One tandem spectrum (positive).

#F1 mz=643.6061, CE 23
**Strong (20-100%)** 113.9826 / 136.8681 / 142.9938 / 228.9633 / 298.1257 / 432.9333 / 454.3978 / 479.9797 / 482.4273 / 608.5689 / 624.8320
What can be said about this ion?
The ion is C39H80NO5+. The selected precursor is its M+1 isotope peak. tR 562 s.

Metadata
Sample origin: Homo sapiens
MS platform: Thermo Orbitrap Exploris 240
Material: cultured fibroblast cells
Treatment: HCMV infection (TB40/E-GFP)
Time: 48 hours post infection
Strain: HFF-hTERT fibroblasts
Run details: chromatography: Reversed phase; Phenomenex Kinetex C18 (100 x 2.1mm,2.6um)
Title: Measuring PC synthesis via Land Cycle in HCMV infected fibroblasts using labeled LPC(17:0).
